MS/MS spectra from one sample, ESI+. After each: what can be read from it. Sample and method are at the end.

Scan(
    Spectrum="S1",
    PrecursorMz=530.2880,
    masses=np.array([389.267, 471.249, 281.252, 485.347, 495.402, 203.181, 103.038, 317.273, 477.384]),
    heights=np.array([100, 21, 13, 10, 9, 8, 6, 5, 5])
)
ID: Tentative composition C26H45NO8P+. RT = 89 s.
Peaks: 103.038 = C4H7O3+; 203.181 = C15H23+; 389.267 = C24H37O4+; 471.249 = C24H40O7P+

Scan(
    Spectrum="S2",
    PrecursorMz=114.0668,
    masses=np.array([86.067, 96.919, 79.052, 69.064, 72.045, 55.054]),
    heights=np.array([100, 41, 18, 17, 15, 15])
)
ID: Fragments with one fitting formula: 72.045 C3H6NO+, 55.054 C4H7+. RT = 22 s

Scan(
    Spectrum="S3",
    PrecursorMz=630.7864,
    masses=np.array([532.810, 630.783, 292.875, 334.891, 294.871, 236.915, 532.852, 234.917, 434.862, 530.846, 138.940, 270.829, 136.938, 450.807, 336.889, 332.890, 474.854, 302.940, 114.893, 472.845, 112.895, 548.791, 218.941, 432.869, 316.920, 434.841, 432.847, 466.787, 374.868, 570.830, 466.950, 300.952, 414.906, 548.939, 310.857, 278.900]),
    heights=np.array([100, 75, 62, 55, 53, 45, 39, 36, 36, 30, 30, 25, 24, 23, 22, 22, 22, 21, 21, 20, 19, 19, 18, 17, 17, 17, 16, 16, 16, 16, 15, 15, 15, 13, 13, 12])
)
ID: Reads as inorganic or metal-containing ion. RT = 26 s

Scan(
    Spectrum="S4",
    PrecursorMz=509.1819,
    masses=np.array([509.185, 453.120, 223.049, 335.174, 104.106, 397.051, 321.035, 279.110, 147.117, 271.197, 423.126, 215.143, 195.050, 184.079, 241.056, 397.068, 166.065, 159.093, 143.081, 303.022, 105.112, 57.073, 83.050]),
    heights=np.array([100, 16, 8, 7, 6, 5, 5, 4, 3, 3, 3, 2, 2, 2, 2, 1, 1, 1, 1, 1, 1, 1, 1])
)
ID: Precursor loses C4H8 to 453.120. Fragments with one fitting formula: 147.117 C11H15+, 104.106 C5H14NO+. Possible markers: 104.106 (choline). RT = 135 s

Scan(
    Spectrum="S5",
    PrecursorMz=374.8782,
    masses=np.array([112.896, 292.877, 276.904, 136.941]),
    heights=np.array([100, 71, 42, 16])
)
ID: Reads as inorganic or metal-containing ion. RT = 25 s

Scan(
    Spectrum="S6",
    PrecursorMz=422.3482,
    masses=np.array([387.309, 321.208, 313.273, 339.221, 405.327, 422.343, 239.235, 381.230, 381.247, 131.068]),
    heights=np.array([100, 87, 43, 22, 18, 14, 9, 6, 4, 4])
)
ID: [M+NH4]+ of C22H44O6; a weak lead is [3-(2,3-dihydroxypropoxy)-2-hydroxypropyl] hexadecanoate, CCCCCCCCCCCCCCCC(=O)OCC(O)COCC(O)CO or something close to it. RT = 153 s.
Peaks: 313.273 = C19H37O3+; 387.309 = C22H43O5+
Structure candidates for C22H44O6 [M+NH4]+, most likely first: [3-(2,3-dihydroxypropoxy)-2-hydroxypropyl] hexadecanoate, CCCCCCCCCCCCCCCC(=O)OCC(O)COCC(O)CO: 0.62; CC(C)CCCCCCCCCCCCC(=O)OCC(O)COCC(O)CO: 0.06; [2-(2,3-dihydroxypropoxy)-3-hydroxypropyl] hexadecanoate, CCCCCCCCCCCCCCCC(=O)OCC(CO)OCC(O)CO: 0.03; something else: 0.29

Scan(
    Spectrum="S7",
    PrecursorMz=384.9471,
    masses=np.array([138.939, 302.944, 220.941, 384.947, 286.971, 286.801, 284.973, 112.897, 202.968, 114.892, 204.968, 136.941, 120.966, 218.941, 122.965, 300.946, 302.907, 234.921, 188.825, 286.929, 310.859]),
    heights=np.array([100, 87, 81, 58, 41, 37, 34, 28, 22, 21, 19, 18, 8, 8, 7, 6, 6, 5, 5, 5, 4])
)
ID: Reads as inorganic or metal-containing ion. RT = 25 s

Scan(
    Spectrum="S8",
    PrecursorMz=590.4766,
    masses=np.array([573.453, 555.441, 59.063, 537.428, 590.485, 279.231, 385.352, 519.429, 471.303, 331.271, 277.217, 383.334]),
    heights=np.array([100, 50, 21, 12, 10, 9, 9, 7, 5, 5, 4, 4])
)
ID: Tentative composition C36H64NO5+. RT = 151 s.
Peaks: 277.217 = C18H29O2+; 279.231 = C18H31O2+; 383.334 = C27H43O+; 537.428 = C36H57O3+; 555.441 = C36H59O4+; 573.453 = C36H61O5+; 590.485 = C36H64NO5+ precursor

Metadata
Source: Homo sapiens
Study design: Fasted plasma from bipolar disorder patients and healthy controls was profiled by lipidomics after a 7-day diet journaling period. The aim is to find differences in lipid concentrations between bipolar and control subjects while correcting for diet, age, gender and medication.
Clinical group: healthy control
Method: positive mode QTOF
Material: fasted plasma
Dataset: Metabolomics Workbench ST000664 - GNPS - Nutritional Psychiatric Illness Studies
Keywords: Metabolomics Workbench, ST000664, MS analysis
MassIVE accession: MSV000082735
